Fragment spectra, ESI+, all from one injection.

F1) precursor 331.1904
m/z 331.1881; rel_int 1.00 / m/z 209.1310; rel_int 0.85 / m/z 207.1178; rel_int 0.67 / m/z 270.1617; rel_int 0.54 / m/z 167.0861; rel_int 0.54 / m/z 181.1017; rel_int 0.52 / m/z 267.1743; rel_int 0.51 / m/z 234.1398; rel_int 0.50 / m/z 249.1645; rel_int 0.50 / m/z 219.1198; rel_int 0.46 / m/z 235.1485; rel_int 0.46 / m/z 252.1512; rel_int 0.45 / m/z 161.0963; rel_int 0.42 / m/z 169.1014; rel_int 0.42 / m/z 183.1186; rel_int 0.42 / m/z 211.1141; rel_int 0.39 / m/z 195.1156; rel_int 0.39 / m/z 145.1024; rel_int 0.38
Neutral losses: CH2O2 + H2O to 267.1743. Fragments with one fitting formula: 169.1014 C13H13+, 145.1024 C11H13+. Observed at 2.0 min.

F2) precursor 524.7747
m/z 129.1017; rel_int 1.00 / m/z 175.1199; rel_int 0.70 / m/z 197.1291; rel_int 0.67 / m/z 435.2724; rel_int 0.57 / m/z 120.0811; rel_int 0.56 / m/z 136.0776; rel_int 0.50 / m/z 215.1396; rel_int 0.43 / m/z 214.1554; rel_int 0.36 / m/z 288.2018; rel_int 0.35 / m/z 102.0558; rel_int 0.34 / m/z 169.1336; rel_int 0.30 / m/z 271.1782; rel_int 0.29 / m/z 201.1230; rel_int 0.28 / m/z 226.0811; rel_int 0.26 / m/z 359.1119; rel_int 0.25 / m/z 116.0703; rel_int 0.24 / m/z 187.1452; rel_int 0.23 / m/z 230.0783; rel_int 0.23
Fragments with one fitting formula: 120.0811 C8H10N+, 116.0703 C5H10NO2+, 102.0558 C4H8NO2+. Observed at 2.0 min.

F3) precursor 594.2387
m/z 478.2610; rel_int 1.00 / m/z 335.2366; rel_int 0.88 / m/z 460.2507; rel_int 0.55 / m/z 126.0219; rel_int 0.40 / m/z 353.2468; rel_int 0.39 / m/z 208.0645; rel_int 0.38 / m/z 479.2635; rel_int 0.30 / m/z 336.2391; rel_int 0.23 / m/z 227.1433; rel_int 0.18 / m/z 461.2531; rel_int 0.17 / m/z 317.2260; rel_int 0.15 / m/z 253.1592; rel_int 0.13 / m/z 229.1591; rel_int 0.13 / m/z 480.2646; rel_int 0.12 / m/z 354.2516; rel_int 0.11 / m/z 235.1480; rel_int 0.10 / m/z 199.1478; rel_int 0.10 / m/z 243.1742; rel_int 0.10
Ion C26H44NO10S2+, likely [M+H]+ of C26H43NO10S2; structure open. Likely class: Steroids and steroid derivatives. Observed at 2.0 min.
Fragment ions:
- 126.0219 C2H8NO3S+
- 199.1478 C15H19+
- 208.0645 C7H14NO4S+
- 227.1433 C16H19O+
- 229.1591 C16H21O+
- 235.1480 C18H19+
- 243.1742 C17H23O+
- 253.1592 C18H21O+
- 317.2260 C24H29+
- 335.2366 C24H31O+
- 353.2468 C24H33O2+
- 460.2507 C23H40O7S+•
Possible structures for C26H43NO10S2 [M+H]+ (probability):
- 4% CC(CCC(=O)NCCS(=O)(=O)O)C1CCC2C3C(=O)CC4CC(OS(=O)(=O)O)CCC4(C)C3CC(O)C12C (in silico)
- 3% CC(CCC(=O)NCCS(=O)(=O)O)C1CCC2C3C(OS(=O)(=O)O)CC4CC(=O)CCC4(C)C3CC(O)C12C (in silico)
- 3% CC(CCC(=O)NCCS(=O)(=O)O)C1CCC2C3C(O)CC4CC(=O)CCC4(C)C3CC(OS(=O)(=O)O)C12C (in silico)
- 90% not listed

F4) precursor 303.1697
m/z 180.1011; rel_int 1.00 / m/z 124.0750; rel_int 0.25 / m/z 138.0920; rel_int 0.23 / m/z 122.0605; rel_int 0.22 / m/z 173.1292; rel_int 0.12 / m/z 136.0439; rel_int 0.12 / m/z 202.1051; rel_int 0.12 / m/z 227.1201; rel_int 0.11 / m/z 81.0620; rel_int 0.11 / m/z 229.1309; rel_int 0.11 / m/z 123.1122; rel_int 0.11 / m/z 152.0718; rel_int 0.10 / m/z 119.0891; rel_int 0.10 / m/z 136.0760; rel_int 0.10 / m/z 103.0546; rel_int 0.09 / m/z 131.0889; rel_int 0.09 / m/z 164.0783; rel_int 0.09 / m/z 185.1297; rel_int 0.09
Best ion formula, uncertain: C17H23N2O3+. Observed at 2.0 min.
Fragment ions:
- 103.0546 C8H7+
- 122.0605 C7H8NO+
- 124.0750 C7H10NO+
- 136.0760 C8H10NO+
- 138.0920 C8H12NO+
- 152.0718 C8H10NO2+
- 173.1292 C8H17N2O2+
- 180.1011 C10H14NO2+
- 185.1297 C9H17N2O2+
- 227.1201 C14H15N2O+

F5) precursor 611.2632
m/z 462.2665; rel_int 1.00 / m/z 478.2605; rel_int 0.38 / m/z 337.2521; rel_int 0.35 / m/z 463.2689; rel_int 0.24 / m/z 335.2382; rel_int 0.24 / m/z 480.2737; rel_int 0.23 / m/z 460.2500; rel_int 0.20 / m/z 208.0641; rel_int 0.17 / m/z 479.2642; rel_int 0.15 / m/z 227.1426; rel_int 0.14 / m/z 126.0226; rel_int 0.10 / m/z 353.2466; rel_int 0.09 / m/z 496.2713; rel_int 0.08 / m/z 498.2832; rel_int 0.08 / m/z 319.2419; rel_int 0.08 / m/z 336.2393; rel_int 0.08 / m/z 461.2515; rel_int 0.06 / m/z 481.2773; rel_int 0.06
Ion C26H47N2O10S2+, likely [M+NH4]+ of C26H43NO10S2; structure open. A better scan would help confirm this. Observed at 2.0 min.
Fragment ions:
- 126.0226 C2H8NO3S+
- 208.0641 C7H14NO4S+
- 227.1426 C16H19O+
- 460.2500 C23H40O7S+•

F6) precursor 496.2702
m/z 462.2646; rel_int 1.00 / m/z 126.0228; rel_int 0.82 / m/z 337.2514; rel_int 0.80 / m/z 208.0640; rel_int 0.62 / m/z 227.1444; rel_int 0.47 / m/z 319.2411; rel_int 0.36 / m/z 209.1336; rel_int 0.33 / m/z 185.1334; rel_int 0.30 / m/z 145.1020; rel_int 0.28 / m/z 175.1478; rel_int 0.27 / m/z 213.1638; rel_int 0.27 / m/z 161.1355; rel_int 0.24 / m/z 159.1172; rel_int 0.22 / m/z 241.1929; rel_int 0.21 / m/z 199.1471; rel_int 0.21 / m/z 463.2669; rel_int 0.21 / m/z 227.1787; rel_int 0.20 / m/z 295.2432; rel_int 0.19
Best ion formula, uncertain: C26H42NO6S+. Observed at 2.0 min.
Fragment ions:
- 126.0228 C2H8NO3S+
- 145.1020 C11H13+
- 159.1172 C12H15+
- 161.1355 C9H21S+
- 175.1478 C13H19+
- 185.1334 C14H17+
- 199.1471 C15H19+
- 208.0640 C7H14NO4S+
- 209.1336 C16H17+
- 213.1638 C16H21+
- 227.1444 C16H19O+
- 227.1787 C17H23+
- 295.2432 C22H31+
- 319.2411 C24H31+
- 337.2514 C24H33O+

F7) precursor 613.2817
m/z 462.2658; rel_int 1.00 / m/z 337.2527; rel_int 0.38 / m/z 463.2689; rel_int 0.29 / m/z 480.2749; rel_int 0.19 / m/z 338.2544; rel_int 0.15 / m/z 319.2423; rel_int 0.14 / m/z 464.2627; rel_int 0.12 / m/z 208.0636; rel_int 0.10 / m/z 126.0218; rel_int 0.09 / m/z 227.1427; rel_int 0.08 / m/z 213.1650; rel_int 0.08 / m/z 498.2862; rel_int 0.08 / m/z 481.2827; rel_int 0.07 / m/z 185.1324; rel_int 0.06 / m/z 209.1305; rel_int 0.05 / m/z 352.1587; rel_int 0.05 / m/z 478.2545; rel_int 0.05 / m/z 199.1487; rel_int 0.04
[M+NH4]+ of C26H45NO10S2; a weak lead is 3-Sulfocholyltaurine, CC(CCC(=O)NCCS(=O)(=O)O)C1CCC2C3C(O)CC4CC(OS(=O)(=O)O)CCC4(C)C3CC(O)C12C or something close to it. Likely class: Steroids and steroid derivatives. Observed at 2.1 min.
Fragment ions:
- 126.0218 C2H8NO3S+
- 185.1324 C14H17+
- 199.1487 C15H19+
- 208.0636 C7H14NO4S+
- 213.1650 C16H21+
- 227.1427 C16H19O+
- 352.1587 C14H26NO9+
- 481.2827 C23H45O8S+
Possible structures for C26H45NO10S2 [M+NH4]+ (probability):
- 28% 3-Sulfocholyltaurine, CC(CCC(=O)NCCS(=O)(=O)O)C1CCC2C3C(O)CC4CC(OS(=O)(=O)O)CCC4(C)C3CC(O)C12C
- 14% CC(CCC(=O)NCCS(=O)(=O)O)C1CCC2C3C(OS(=O)(=O)O)CC4CC(O)CCC4(C)C3CC(O)C12C
- 3% CC(CCC(=O)NCCS(=O)(=O)O)C1CCC2C3C(O)CC4CC(O)CCC4(C)C3CC(OS(=O)(=O)O)C12C (in silico)
- 55% not listed

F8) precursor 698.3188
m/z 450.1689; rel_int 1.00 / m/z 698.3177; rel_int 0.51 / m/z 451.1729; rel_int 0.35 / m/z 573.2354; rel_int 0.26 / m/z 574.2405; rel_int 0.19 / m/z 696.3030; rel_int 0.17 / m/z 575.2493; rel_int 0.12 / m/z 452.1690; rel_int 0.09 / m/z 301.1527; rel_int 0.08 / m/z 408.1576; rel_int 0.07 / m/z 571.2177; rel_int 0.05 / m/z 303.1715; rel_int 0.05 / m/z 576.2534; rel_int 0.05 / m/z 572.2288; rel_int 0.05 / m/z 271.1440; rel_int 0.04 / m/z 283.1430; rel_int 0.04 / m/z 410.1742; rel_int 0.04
Ion C35H48N5O8S+, likely [M+H]+ of C35H47N5O8S; structure open. Observed at 2.2 min.
Fragment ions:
- 303.1715 C17H23N2O3+
- 452.1690 C25H26NO7+
- 572.2288 C30H38NO8S+
- 698.3177 precursor
Possible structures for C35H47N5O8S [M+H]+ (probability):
- 15% C=CC1=C(C)C(Cc2[nH]c(Cc3[nH]c(CC4NC(=O)C(CC)=C4C)c(C)c3CCC(=O)O)c(CCC(=O)NCCS(=O)(=O)O)c2C)NC1=O (in silico)
- 85% not listed

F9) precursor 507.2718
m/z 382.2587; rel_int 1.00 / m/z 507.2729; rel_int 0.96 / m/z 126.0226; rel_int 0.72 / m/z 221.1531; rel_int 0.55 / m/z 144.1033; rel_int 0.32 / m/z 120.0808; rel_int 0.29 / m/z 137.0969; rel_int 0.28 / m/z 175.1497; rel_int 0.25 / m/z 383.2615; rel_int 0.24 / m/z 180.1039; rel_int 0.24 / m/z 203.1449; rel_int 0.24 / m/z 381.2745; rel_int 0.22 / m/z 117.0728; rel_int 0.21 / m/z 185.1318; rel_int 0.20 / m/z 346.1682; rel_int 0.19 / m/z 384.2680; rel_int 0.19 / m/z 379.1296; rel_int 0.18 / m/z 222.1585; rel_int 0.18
Best ion formula, uncertain: C23H43N2O8S+. Observed at 2.2 min.
Fragment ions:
- 117.0728 C6H13S+
- 120.0808 C8H10N+
- 126.0226 C2H8NO3S+
- 137.0969 C9H13O+
- 144.1033 C7H14NO2+
- 175.1497 C13H19+
- 185.1318 C14H17+
- 203.1449 C14H19O+
- 221.1531 C14H21O2+
- 346.1682 C16H28NO5S+
- 379.1296 C15H25NO8S+•
- 381.2745 C21H37N2O4+
- 382.2587 C21H36NO5+
- 507.2729 precursor
Possible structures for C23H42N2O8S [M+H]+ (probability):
- 18% C[N+](C)(C)CC(CC(=O)[O-])OC(=O)CCCCCCCC=CCCCC(=O)NCCS(=O)(=O)O (in silico)
- 82% not listed

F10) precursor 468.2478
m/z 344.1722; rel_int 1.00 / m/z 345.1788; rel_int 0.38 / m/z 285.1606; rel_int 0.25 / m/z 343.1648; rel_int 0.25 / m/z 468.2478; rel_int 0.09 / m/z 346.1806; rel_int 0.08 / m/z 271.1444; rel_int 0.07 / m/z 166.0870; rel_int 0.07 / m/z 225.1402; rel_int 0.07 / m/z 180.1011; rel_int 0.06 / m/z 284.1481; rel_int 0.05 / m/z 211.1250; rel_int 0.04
Candidate ion formulas, none certain: C26H34N3O5+ 0.16. Observed at 2.2 min.

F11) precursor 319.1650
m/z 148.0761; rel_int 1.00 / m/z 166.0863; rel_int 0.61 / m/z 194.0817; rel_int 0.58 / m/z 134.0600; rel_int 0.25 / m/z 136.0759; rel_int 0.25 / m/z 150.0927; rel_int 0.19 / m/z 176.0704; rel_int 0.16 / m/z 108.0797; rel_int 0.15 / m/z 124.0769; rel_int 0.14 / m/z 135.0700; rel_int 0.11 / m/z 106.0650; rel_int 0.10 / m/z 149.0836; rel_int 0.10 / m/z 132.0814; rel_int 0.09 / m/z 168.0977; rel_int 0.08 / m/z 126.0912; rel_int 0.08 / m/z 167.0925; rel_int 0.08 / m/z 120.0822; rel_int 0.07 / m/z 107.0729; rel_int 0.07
Ion C17H23N2O4+, likely [M+H]+ of C17H22N2O4; structure open. Observed at 2.2 min.
Fragment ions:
- 106.0650 C7H8N+
- 120.0822 C8H10N+
- 124.0769 C7H10NO+
- 126.0912 C7H12NO+
- 132.0814 C9H10N+
- 134.0600 C8H8NO+
- 136.0759 C8H10NO+
- 148.0761 C9H10NO+
- 150.0927 C9H12NO+
- 166.0863 C9H12NO2+
- 176.0704 C10H10NO2+
- 194.0817 C10H12NO3+

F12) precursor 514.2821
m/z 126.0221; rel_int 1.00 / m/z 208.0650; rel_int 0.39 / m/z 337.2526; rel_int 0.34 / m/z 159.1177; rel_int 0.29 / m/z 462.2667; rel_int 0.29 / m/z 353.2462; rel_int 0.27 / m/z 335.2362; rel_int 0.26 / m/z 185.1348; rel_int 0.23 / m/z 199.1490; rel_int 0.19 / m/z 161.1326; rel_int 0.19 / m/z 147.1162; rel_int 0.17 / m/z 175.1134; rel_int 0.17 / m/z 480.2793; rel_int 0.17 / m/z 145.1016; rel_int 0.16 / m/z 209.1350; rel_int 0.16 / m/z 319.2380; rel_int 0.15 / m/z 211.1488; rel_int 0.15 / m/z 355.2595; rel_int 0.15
Ion formula C26H44NO7S+; adduct and structure open. Likely class: Steroids and steroid derivatives. A better scan would help confirm this. Observed at 2.2 min.
Fragment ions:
- 126.0221 C2H8NO3S+
- 145.1016 C11H13+
- 147.1162 C11H15+
- 159.1177 C12H15+
- 161.1326 C12H17+
- 175.1134 C12H15O+
- 185.1348 C11H21S+
- 199.1490 C15H19+
- 208.0650 C7H14NO4S+
- 209.1350 C13H21S+
- 211.1488 C16H19+
- 335.2362 C24H31O+
- 337.2526 C24H33O+
- 353.2462 C24H33O2+

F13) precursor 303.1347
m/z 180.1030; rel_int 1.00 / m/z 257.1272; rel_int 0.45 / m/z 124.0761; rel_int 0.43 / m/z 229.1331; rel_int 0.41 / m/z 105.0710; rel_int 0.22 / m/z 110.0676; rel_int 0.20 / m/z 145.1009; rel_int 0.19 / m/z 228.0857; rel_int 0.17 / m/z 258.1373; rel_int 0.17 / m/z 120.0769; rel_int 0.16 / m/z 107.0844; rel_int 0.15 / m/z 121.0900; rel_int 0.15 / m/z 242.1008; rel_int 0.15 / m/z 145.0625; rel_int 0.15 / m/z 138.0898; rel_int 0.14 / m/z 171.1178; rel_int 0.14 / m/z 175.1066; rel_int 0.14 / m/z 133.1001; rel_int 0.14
Best ion formula, uncertain: C16H19N2O4+. Observed at 2.2 min.
Fragment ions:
- 105.0710 C8H9+
- 121.0900 C8H11N+•
- 124.0761 C7H10NO+
- 145.1009 C11H13+
- 171.1178 C13H15+
- 180.1030 C10H14NO2+
- 229.1331 C14H17N2O+
- 257.1272 C15H17N2O2+
- 258.1373 C15H18N2O2+•
Possible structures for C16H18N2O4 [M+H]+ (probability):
- 16% COC(=O)C(Cc1ccccc1)NC(=O)NCc1ccco1
- 84% not listed

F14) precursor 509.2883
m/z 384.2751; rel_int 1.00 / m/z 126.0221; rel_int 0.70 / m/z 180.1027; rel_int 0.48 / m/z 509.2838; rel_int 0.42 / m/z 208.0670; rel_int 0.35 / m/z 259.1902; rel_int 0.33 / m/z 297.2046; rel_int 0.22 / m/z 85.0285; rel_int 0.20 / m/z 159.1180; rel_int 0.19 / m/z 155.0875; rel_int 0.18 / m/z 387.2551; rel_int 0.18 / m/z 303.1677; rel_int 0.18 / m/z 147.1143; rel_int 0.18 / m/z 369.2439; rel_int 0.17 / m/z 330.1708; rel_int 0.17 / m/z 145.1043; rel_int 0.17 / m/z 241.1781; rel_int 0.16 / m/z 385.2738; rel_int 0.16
Ion C23H45N2O8S+, likely [M+H]+ of C23H44N2O8S; structure open. Likely class: Fatty Acyls. A better scan would help confirm this. Observed at 2.2 min.
Fragment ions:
- 85.0285 C4H5O2+
- 126.0221 C2H8NO3S+
- 145.1043 C8H17S+
- 147.1143 C6H15N2O2+
- 159.1180 C12H15+
- 180.1027 C10H14NO2+
- 208.0670 C10H12N2OS+•
- 259.1902 C14H27O4+
- 384.2751 C21H38NO5+
- 387.2551 C21H39O4S+
Possible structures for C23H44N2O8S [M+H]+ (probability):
- 18% C[N+](C)(C)CC(CC(=O)[O-])OC(=O)CCCCCCCCCCCCC(=O)NCCS(=O)(=O)O (in silico)
- 82% not listed

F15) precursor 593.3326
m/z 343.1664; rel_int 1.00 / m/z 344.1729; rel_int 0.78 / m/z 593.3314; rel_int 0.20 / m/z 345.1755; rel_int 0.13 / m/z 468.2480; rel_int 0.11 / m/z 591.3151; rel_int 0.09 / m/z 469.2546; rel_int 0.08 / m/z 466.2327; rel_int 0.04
Ion C33H45N4O6+, likely [M+H]+ of C33H44N4O6; structure open. Likely class: Tetrapyrroles and derivatives. Observed at 2.2 min.
Fragment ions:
- 343.1664 C19H23N2O4+
- 344.1729 C19H24N2O4+•
- 466.2327 C26H32N3O5+
- 468.2480 C26H34N3O5+
- 593.3314 precursor
Possible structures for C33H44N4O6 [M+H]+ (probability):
- 12% CCC1=C(C)C(=O)NC1CC1=NC(=Cc2[nH]c(CC3NC(=O)C(CC)C3C)c(C)c2CCC(=O)O)C(CCC(=O)O)=C1C (in silico)
- 4% CCC=C(C)C(Cc1[nH]c(C=C2N=C(CC3NC(=O)C(C)=C3CC)C(C)=C2CCC(=O)O)c(CCC(=O)O)c1C)NC=O
- 84% not listed

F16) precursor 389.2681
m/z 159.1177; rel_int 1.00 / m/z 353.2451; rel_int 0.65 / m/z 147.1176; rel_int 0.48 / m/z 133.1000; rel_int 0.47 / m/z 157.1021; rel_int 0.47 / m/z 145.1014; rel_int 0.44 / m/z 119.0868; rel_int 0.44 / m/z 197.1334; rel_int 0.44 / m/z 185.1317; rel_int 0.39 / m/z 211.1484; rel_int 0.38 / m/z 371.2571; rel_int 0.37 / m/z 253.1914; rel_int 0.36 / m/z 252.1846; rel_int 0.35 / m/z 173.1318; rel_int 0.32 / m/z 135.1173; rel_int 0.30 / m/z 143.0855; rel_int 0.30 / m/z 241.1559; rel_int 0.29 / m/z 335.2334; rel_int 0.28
Ion C24H37O4+, likely [M+H-2H2O]+ of C24H40O6; structure open. Likely class: Steroids and steroid derivatives. Observed at 2.3 min.
Fragment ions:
- 119.0868 C9H11+
- 135.1173 C10H15+
- 143.0855 C11H11+
- 145.1014 C11H13+
- 147.1176 C11H15+
- 157.1021 C12H13+
- 159.1177 C12H15+
- 173.1318 C13H17+
- 185.1317 C14H17+
- 197.1334 C15H17+
- 211.1484 C16H19+
- 371.2571 C24H35O3+
Possible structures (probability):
- 6% 1beta-Hydroxycholic acid, CC(CCC(=O)O)C1CCC2C3C(O)CC4CC(O)CC(O)C4(C)C3CC(O)C12C as [M+H-2H2O]+
- 5% 3-Dehydrocholic acid, CC(CCC(=O)O)C1CCC2C3C(O)CC4CC(=O)CCC4(C)C3CC(O)C12C as [M+H-H2O]+
- 4% CC(CCC(=O)O)C1CCC2C3C(O)C(O)C4CC(O)CCC4(C)C3CC(O)C12C as [M+H-2H2O]+
- 4% CC(CCC(=O)OO)C1CCC2C3C(O)CC4CC(O)CCC4(C)C3CC(O)C12C as [M+H-2H2O]+
- 3% CC(CCC(=O)O)C1CCC2C3C(O)CC4(O)CC(O)CCC4(C)C3CC(O)C12C as [M+H-2H2O]+
- 78% not listed

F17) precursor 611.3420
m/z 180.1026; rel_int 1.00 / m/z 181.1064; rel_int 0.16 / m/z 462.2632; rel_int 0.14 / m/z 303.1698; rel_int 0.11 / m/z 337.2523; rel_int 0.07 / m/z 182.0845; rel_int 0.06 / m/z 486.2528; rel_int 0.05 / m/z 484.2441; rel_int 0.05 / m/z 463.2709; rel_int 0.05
Best ion formula, uncertain: C33H47N4O7+. Observed at 2.3 min.
Fragment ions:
- 180.1026 C10H14NO2+
- 303.1698 C17H23N2O3+
- 337.2523 C24H33O+
- 484.2441 C26H34N3O6+
Possible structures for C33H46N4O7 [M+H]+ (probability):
- 6% CCC1C(C=C2NC(Cc3[nH]c(CC4NC(=O)C(C(C)O)=C4C)c(C)c3CCC(=O)O)=C(CCC(=O)O)C2C)NC(=O)C1C
- 5% CC=C1C(O)NC(Cc2[nH]c(C=c3[nH]c(=C(O)C4NC(=O)C(C)C4CC)c(C)c3CCC(=O)O)c(CCC(=O)O)c2C)C1C
- 3% CCC1=C(C)C(Cc2[nH]c(Cc3[nH]c(CC4NC(O)C(C)C4CC)c(C)c3CCC(=O)O)c(CCC(=O)O)c2CO)=NC1=O
- 86% not listed

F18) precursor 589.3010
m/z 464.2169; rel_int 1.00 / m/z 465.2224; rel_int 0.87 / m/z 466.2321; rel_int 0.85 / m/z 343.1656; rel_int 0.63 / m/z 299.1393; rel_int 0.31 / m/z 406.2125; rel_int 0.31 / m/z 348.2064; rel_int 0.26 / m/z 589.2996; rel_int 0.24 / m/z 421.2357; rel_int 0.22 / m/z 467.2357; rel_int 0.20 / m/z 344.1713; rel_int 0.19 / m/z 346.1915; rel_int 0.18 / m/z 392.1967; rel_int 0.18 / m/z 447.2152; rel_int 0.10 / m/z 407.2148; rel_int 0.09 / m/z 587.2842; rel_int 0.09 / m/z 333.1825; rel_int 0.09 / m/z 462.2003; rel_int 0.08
Ion C33H41N4O6+, likely [M+H]+ of C33H40N4O6; structure open. Likely class: Tetrapyrroles and derivatives. Observed at 2.4 min.
Fragment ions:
- 299.1393 C17H19N2O3+
- 333.1825 C18H25N2O4+
- 343.1656 C19H23N2O4+
- 346.1915 C22H24N3O+
- 348.2064 C22H26N3O+
- 392.1967 C23H26N3O3+
- 406.2125 C24H28N3O3+
- 447.2152 C28H31O5+
- 462.2003 C26H28N3O5+
- 464.2169 C26H30N3O5+
- 466.2321 C26H32N3O5+
- 589.2996 precursor
Possible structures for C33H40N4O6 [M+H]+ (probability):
- 13% CC=C1C(=CC2=NC(=Cc3[nH]c(CC4NC(=O)C(CC)=C4C)c(C)c3CCC(=O)O)C(CCC(=O)O)=C2C)NC(=O)C1C (in silico)
- 87% not listed

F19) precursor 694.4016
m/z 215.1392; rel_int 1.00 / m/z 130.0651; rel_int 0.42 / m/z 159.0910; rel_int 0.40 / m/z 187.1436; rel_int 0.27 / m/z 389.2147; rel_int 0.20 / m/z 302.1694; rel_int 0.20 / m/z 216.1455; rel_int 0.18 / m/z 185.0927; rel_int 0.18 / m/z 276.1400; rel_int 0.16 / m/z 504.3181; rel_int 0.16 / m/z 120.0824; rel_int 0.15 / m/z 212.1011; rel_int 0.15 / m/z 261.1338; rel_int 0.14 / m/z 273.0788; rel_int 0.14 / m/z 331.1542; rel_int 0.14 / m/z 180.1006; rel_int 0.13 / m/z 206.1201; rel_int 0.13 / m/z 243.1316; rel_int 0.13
Fragments with one fitting formula: 130.0651 C9H8N+. Observed at 2.4 min.

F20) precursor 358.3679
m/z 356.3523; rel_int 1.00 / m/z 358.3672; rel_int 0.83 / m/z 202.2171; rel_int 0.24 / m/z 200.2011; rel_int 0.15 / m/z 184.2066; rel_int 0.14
Ion C22H48NO2+, likely [M]+ of C22H48NO2; structure open. Observed at 2.4 min.

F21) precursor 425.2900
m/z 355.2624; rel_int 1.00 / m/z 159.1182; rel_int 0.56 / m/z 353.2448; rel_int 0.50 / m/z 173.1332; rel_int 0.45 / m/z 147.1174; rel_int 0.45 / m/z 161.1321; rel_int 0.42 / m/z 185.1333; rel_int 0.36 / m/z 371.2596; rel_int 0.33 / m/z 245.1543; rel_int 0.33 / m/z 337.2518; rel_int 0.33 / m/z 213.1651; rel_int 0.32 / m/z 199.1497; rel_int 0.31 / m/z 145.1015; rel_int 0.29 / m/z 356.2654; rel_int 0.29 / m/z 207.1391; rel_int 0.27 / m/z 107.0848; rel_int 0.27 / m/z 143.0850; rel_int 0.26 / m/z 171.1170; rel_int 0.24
Best ion formula, uncertain: C24H41O6+. Likely class: Steroids and steroid derivatives. Observed at 2.4 min.
Fragment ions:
- 107.0848 C8H11+
- 143.0850 C11H11+
- 145.1015 C11H13+
- 147.1174 C11H15+
- 159.1182 C12H15+
- 161.1321 C12H17+
- 171.1170 C13H15+
- 173.1332 C13H17+
- 185.1333 C14H17+
- 199.1497 C15H19+
- 207.1391 C13H19O2+
- 213.1651 C16H21+
- 371.2596 C24H35O3+

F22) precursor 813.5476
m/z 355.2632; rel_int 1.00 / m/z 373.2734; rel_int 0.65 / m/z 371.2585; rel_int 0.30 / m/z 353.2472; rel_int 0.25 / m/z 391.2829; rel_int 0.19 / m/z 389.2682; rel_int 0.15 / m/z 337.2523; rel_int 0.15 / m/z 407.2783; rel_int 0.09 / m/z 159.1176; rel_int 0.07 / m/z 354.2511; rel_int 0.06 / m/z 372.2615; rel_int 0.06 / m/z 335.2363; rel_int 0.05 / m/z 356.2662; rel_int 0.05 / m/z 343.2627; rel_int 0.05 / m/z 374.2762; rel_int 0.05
Best ion formula, uncertain: C48H77O10+. A better scan would help confirm this. Observed at 2.6 min.
Fragment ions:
- 159.1176 C12H15+
- 335.2363 C24H31O+
- 337.2523 C24H33O+
- 343.2627 C23H35O2+
- 353.2472 C24H33O2+
- 355.2632 C24H35O2+
- 371.2585 C24H35O3+
- 373.2734 C24H37O3+
- 389.2682 C24H37O4+
- 391.2829 C24H39O4+
- 407.2783 C24H39O5+
Possible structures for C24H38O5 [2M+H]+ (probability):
- 10% CC(CCC(=O)O)C1CCC2C3C(O)C(=O)C4CC(O)CCC4(C)C3CCC12C
- 90% not listed

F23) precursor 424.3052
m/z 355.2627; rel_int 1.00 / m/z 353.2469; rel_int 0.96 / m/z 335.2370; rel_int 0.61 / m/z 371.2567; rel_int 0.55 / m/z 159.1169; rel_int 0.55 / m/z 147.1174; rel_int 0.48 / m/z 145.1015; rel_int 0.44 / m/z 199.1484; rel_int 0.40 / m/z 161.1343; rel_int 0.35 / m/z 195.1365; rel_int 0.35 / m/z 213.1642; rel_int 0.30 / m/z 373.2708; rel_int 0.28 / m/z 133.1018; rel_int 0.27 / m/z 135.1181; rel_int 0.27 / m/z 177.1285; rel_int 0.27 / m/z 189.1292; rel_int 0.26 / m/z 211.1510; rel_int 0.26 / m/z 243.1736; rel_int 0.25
Ion formula C24H42NO5+; adduct and structure open. Likely class: Steroids and steroid derivatives. Observed at 2.6 min.
Fragment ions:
- 133.1018 C10H13+
- 135.1181 C10H15+
- 145.1015 C11H13+
- 147.1174 C11H15+
- 159.1169 C12H15+
- 177.1285 C12H17O+
- 189.1292 C13H17O+
- 199.1484 C15H19+
- 213.1642 C16H21+
- 335.2370 C24H31O+
- 353.2469 C24H33O2+
- 371.2567 C24H35O3+

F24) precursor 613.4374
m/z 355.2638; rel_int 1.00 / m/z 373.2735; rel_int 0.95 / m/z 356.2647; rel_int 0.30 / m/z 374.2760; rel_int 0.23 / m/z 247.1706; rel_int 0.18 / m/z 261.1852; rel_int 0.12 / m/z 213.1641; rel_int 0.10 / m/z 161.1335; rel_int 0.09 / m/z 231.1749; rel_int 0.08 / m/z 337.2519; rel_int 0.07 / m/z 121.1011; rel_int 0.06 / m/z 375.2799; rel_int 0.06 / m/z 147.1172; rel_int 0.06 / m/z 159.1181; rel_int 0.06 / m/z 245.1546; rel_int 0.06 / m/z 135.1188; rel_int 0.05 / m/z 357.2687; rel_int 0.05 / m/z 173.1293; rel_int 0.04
Fragments with one fitting formula: 161.1335 C12H17+, 159.1181 C12H15+, 147.1172 C11H15+, 121.1011 C9H13+. Observed at 2.6 min.

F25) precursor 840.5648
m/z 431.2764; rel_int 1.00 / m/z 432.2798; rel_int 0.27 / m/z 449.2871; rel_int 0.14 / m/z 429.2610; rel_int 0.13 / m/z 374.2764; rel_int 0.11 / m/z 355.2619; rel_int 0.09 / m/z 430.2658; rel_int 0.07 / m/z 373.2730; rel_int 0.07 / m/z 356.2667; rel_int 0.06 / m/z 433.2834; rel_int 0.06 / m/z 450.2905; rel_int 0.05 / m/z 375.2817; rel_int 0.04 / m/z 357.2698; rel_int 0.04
Ion formula C48H80NaO10+; adduct and structure open. What was isolated is the M+1 isotope of that ion. Observed at 2.7 min.

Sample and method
Source: Mus musculus
Acquired on: impact
This injection: material: feces; genotype: ApoE knockout
Title: ApoE-Knockout Mice Hypoxia Antibiotics
Keywords: Fecal, Mouse, Hypoxia
